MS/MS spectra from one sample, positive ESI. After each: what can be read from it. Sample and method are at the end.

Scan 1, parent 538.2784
| 148.003 | 100 |;
| 411.248 | 22 |;
| 502.253 | 20 |;
| 518.257 | 15 |;
| 520.265 | 12 | "C26H43NNaO6S+ loss of H2O";
| 412.256 | 10 |;
| 413.263 | 9 | "C24H38NaO4+";
| 393.238 | 9 |;
| 536.261 | 8 |;
| 150.002 | 7 |
Annotation: Likely Taurocholic acid, CC(CCC(=O)NCCS(=O)(=O)O)C1CCC2C3C(O)CC4CC(O)CCC4(C)C3CC(O)C12C or a close isomer (C26H45NO7S, [M+Na]+). Likely class: Steroids and steroid derivatives. (p = 0.76). Observed at 5.3 min.
Structure candidates for C26H45NO7S [M+Na]+, most likely first: taurohyocholic acid, CC(CCC(=O)NCCS(=O)(=O)O)C1CCC2C3C(O)C(O)C4CC(O)CCC4(C)C3CCC12C 0.16; Taurocholic acid, CC(CCC(=O)NCCS(=O)(=O)O)C1CCC2C3C(O)CC4CC(O)CCC4(C)C3CC(O)C12C 0.12; CC(CCC(=O)NCCS(=O)(=O)O)C1CCC2C3CC(O)C4CC(O)CCC4(C)C3CC(O)C12C 0.04; CC(CCC(=O)NCCS(=O)(=O)O)C1CCC2C3C(O)CC4CC(O)CCC4(C)C3C(O)CC12C 0.03; other 0.65

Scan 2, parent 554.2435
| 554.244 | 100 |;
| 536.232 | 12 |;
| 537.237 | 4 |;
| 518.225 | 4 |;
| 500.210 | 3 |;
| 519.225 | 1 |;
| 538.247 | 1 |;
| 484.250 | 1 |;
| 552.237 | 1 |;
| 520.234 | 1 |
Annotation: Mass differences fit H2O to 536.232, 2 H2O to 518.225, 3 H2O to 500.210. Ranked ion formulas (unconfirmed): C27H42NO7P2+ (78% of fragment height). If right, neutral C27H41NO7P2, [M+H]+. If C27H42NO7P2+: peaks explained: 536.232 C27H40NO6P2+, 500.210 C27H36NO4P2+. Observed at 5.7 min.

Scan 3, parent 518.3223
| 184.072 | 100 | "C5H15NO4P+";
| 104.108 | 17 |;
| 518.324 | 17 | "C26H49NO7P+ (precursor)";
| 125.000 | 10 | "C2H6O4P+";
| 185.077 | 9 |;
| 500.303 | 5 |;
| 252.276 | 4 |;
| 501.303 | 4 |;
| 146.983 | 4 | "C4H4O4P+";
| 258.111 | 4 |
Annotation: Tentatively the lipid LPC 18:3 (C26H48NO7P, [M+H]+). (p = 0.59). Observed at 8.0 min.

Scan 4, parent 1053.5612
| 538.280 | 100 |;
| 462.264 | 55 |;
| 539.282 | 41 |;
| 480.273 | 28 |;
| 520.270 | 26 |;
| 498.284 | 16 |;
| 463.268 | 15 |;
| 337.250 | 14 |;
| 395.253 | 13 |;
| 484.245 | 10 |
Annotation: The ion is C52H90N2NaO14S2+. Much of the strong signal is not assigned to this ion. Observed at 5.7 min.

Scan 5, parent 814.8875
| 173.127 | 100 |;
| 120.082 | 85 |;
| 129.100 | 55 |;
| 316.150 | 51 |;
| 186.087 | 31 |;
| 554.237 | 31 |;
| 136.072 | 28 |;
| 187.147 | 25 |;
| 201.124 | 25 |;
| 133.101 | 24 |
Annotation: By mass alone: 133.101 C10H13+. Observed at 6.1 min.

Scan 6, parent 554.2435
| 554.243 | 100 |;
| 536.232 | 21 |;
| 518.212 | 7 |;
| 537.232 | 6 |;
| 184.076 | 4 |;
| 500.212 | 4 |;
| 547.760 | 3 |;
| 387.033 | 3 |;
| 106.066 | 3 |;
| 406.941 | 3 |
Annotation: Mass differences fit H2O to 536.232, 3 H2O to 500.212. Observed at 6.2 min.

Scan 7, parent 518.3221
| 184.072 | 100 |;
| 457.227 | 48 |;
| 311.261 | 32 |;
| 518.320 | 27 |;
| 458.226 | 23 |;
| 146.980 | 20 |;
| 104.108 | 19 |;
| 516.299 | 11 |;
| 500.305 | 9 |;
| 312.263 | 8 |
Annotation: Tentatively the lipid LPC 18:3 (C26H48NO7P, [M+H]+). Observed at 8.2 min.

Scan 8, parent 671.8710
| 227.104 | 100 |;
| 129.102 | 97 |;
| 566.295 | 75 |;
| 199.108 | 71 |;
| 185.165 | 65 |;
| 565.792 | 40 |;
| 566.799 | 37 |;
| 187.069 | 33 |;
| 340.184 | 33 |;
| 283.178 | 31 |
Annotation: Unassigned. Observed at 4.4 min.

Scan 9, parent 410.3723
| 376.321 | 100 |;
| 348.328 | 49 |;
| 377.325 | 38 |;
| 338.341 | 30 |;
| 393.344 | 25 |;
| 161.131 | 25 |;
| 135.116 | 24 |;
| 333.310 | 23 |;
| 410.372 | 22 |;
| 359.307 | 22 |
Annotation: Mass differences fit NH3 to 393.344. Ranked ion formulas (unconfirmed): C24H48N3O2+ (59% of fragment height). If right, neutral C24H47N3O2, [M+H]+. If C24H48N3O2+: fragment formulas: 393.344 C24H45N2O2+, 348.328 C23H42NO+, 338.341 C22H44NO+, 161.131 C12H17+, 135.116 C10H15+. Observed at 8.2 min.

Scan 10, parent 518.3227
| 184.073 | 100 | "C5H15NO4P+";
| 125.000 | 11 | "C2H6O4P+";
| 149.131 | 10 | "C11H17+";
| 411.115 | 9 |;
| 248.984 | 8 |;
| 244.916 | 8 |;
| 337.364 | 8 |;
| 183.118 | 8 |;
| 449.268 | 7 |;
| 138.055 | 7 | "C7H8NO2+"
Annotation: Ion C26H49NO7P+, likely [M+H]+ of C26H48NO7P; structure open. Likely class: Glycerophospholipids. (p = 0.78). Observed at 8.0 min.

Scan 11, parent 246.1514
| 142.158 | 100 | "C9H20N+";
| 200.147 | 49 | "C11H22NS+ loss of CH2O2";
| 246.151 | 41 | "C12H24NO2S+ (precursor)";
| 229.126 | 20 | "C12H21O2S+ loss of NH3";
| 116.054 | 14 | "C5H10NS+";
| 157.107 | 12 |;
| 143.159 | 11 |;
| 183.126 | 10 |;
| 231.121 | 9 |;
| 144.083 | 8 | "C7H14NS+"
Annotation: Ion C12H24NO2S+, likely [M+H]+ of C12H23NO2S; structure open. Likely class: Carboxylic acids and derivatives. (p = 0.73). Observed at 6.0 min.

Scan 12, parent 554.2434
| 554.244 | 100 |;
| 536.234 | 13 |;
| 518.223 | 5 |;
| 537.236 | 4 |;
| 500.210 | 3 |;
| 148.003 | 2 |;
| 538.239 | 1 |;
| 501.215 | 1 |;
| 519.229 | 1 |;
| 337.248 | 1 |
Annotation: Mass differences fit H2O to 536.234, 2 H2O to 518.223, 3 H2O to 500.210. Ranked ion formulas (unconfirmed): C23H40NO14+ (71% of fragment height). If right, neutral C23H39NO14, [M+H]+. If C23H40NO14+: assigned ions: 536.234 C23H38NO13+, 518.223 C23H36NO12+, 500.210 C23H34NO11+. Observed at 5.7 min.

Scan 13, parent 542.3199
| 146.982 | 100 | "C2H5NaO4P+";
| 483.245 | 63 | "C23H41NaO7P+ loss of C3H9N";
| 337.272 | 55 |;
| 484.248 | 19 |;
| 338.274 | 17 |;
| 542.319 | 16 | "C26H50NNaO7P+ (precursor)";
| 184.072 | 10 |;
| 359.257 | 7 |;
| 164.995 | 5 |;
| 176.989 | 5 |
Annotation: Ion C26H50NNaO7P+, likely [M+Na]+ of C26H50NO7P; structure open. Likely class: Glycerophospholipids. (p = 0.98). Observed at 8.3 min.

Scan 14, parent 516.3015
| 462.265 | 100 | "C26H40NO4S+ loss of 3 H2O";
| 337.252 | 58 |;
| 463.265 | 45 |;
| 126.021 | 45 | "C2H8NO3S+";
| 208.061 | 41 | "C10H10NO4+";
| 319.244 | 27 |;
| 209.131 | 25 | "C16H17+";
| 295.243 | 22 | "C19H35S+";
| 320.247 | 22 |;
| 464.279 | 22 |
Annotation: [M+H]+ of C26H45NO7S; a weak lead is Taurocholic acid, CC(CCC(=O)NCCS(=O)(=O)O)C1CCC2C3C(O)CC4CC(O)CCC4(C)C3CC(O)C12C or something close to it. Likely class: Steroids and steroid derivatives. (p = 0.59). Observed at 6.8 min.

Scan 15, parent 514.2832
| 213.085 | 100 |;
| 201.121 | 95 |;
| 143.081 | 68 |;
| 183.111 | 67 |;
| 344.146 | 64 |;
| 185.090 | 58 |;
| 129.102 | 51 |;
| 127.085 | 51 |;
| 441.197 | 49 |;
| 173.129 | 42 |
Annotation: Best ion formula, uncertain: C26H44NO7S+. The call may need more than this one scan. Much of the strong signal is not assigned to this ion. Observed at 4.6 min.

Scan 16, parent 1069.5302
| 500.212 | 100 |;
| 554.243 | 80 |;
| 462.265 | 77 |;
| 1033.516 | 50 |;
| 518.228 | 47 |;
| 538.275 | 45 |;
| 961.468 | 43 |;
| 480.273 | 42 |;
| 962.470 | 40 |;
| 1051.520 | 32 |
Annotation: Mass differences fit H2O to 1051.520, 2 H2O to 1033.516. Observed at 5.8 min.

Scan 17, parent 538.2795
| 148.004 | 100 |;
| 411.246 | 29 |;
| 502.260 | 25 |;
| 520.268 | 18 | "C26H43NNaO6S+ loss of H2O";
| 149.999 | 12 | "C5H5NNaOS+";
| 521.269 | 11 |;
| 522.276 | 11 |;
| 424.188 | 10 |;
| 519.241 | 10 |;
| 484.254 | 9 |
Annotation: Likely Taurocholic acid, CC(CCC(=O)NCCS(=O)(=O)O)C1CCC2C3C(O)CC4CC(O)CCC4(C)C3CC(O)C12C or a close isomer (C26H45NO7S, [M+Na]+). Likely class: Steroids and steroid derivatives. (p = 0.73). Observed at 5.6 min.
Structure candidates for C26H45NO7S [M+Na]+, most likely first: taurohyocholic acid, CC(CCC(=O)NCCS(=O)(=O)O)C1CCC2C3C(O)C(O)C4CC(O)CCC4(C)C3CCC12C 0.16; Taurocholic acid, CC(CCC(=O)NCCS(=O)(=O)O)C1CCC2C3C(O)CC4CC(O)CCC4(C)C3CC(O)C12C 0.12; CC(CCC(=O)NCCS(=O)(=O)O)C1CCC2C3CC(O)C4CC(O)CCC4(C)C3CC(O)C12C 0.04; CC(CCC(=O)NCCS(=O)(=O)O)C1CCC2C3C(O)CC4CC(O)CCC4(C)C3C(O)CC12C 0.03; other 0.65

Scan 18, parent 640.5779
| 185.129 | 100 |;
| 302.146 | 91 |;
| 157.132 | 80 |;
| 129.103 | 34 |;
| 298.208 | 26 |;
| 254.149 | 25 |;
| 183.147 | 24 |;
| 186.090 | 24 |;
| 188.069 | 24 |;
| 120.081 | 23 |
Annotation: By mass alone: 120.081 C8H10N+. Possible markers: 120.081 (phenylalanine immonium). Observed at 4.3 min.

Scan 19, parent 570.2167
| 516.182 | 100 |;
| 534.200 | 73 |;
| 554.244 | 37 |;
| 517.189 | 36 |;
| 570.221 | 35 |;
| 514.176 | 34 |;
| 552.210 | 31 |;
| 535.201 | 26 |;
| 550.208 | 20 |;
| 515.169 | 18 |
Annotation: Mass differences fit H2O to 552.210, HF to 550.208, 3 H2O to 516.182. Observed at 5.9 min.

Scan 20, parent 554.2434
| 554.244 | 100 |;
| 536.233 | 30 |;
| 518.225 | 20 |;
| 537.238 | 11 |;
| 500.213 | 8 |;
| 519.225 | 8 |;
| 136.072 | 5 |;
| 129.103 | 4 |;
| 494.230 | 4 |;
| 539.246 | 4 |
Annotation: Mass differences fit H2O to 536.233, 2 H2O to 518.225, 3 H2O to 500.213. Observed at 5.0 min.

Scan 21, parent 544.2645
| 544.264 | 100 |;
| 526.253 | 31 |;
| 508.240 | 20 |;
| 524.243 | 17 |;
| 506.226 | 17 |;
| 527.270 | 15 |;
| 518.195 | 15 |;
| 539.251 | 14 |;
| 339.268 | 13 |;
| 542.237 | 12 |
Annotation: Mass differences fit H2O to 526.253. Observed at 6.5 min.

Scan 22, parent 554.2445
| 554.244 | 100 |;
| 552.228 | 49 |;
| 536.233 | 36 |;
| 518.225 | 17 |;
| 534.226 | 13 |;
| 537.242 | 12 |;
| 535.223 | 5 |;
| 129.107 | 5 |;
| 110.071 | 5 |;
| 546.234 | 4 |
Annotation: Mass differences fit H2O to 536.233, 2 H2O to 518.225. Ranked ion formulas (unconfirmed): C27H35F3N3O6+ (78% of fragment height). Observed at 5.3 min.

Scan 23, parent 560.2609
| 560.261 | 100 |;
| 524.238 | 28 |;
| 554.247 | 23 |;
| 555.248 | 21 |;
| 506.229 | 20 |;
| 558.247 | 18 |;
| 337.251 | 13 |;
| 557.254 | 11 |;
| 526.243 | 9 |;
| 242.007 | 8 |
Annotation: Mass differences fit 2 H2O to 524.238, 3 H2O to 506.229. Observed at 5.8 min.

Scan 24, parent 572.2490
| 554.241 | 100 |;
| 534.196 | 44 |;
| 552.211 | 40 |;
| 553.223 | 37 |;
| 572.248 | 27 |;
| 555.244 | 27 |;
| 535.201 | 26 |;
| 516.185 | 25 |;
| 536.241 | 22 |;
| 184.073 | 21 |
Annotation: Mass differences fit H2O to 554.241, C4H8 to 516.185. Observed at 5.2 min.

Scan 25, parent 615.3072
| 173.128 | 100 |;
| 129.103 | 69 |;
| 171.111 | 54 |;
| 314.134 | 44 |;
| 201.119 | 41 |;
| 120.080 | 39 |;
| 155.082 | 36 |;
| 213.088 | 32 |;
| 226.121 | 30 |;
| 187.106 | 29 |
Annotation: Not annotated. Observed at 4.3 min.

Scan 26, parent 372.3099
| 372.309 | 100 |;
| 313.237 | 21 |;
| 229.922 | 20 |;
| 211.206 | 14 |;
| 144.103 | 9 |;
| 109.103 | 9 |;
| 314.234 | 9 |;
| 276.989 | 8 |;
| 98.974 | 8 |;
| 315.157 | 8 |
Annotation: Best ion formula, uncertain: C21H42NO4+. Observed at 8.3 min.

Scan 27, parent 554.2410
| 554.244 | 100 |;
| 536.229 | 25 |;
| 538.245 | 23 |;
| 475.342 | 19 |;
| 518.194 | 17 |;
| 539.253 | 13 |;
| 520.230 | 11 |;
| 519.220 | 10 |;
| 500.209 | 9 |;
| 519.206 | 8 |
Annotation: Mass differences fit H2O to 536.229, H2O + NH3 to 519.206, 3 H2O to 500.209. Observed at 6.5 min.

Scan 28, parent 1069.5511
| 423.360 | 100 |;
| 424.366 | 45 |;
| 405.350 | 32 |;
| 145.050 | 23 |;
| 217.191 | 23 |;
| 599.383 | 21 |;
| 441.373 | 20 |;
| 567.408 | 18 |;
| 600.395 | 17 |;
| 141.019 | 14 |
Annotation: Not annotated. Observed at 7.3 min.

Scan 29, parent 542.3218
| 184.072 | 100 | "C5H15NO4P+";
| 104.107 | 14 | "C5H14NO+";
| 185.077 | 12 |;
| 482.232 | 12 |;
| 542.329 | 11 | "C28H49NO7P+ (precursor)";
| 481.230 | 10 |;
| 244.944 | 8 |;
| 443.474 | 7 |;
| 146.982 | 7 |;
| 244.134 | 7 | "C15H18NO2+"
Annotation: Probably LPC 20:5, C28H48NO7P, as [M+H]+. (p = 0.76). Observed at 8.1 min.

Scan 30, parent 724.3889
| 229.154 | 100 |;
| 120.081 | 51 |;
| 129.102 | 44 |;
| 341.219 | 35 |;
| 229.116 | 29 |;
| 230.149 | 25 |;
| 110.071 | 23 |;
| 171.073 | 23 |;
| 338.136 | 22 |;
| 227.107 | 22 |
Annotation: By mass alone: 120.081 C8H10N+. Possible markers: 120.081 (phenylalanine immonium). Observed at 6.1 min.

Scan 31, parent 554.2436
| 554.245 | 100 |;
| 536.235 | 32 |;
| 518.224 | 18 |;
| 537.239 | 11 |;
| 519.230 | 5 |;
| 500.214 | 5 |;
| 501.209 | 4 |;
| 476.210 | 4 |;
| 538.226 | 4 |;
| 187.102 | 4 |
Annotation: Mass differences fit H2O to 536.235, 2 H2O to 518.224, 3 H2O to 500.214. Ranked ion formulas (unconfirmed): C30H34F2N3O5+ (86% of fragment height). Observed at 5.1 min.

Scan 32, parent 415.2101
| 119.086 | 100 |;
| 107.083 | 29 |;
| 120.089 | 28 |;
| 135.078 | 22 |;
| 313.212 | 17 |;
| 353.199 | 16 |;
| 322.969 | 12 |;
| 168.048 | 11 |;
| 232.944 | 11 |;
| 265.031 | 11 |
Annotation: The ion is C24H31O6+. Much of the strong signal is not assigned to this ion. Observed at 7.8 min.

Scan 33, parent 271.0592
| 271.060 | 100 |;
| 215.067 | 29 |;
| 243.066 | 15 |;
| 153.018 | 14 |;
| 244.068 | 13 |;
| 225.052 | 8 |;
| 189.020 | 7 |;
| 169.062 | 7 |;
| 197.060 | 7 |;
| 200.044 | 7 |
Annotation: The ion is C15H11O5+. Observed at 5.6 min.

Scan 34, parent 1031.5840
| 462.267 | 100 |;
| 480.276 | 41 |;
| 463.265 | 30 |;
| 498.291 | 26 |;
| 337.251 | 19 |;
| 516.296 | 16 |;
| 481.289 | 15 |;
| 499.286 | 13 |;
| 560.260 | 9 |;
| 272.167 | 9 | "C14H26NO2S+"
Annotation: Best ion formula, uncertain: C52H91N2O14S2+. (p = 0.89). Observed at 6.0 min.

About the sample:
Source: Mus musculus
Mass spectrometer: maXis
Preparation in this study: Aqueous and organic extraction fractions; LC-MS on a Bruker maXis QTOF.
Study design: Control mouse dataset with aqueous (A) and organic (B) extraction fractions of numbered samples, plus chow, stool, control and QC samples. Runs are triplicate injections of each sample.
This injection: extract: aqueous
Study: Mouse dataset
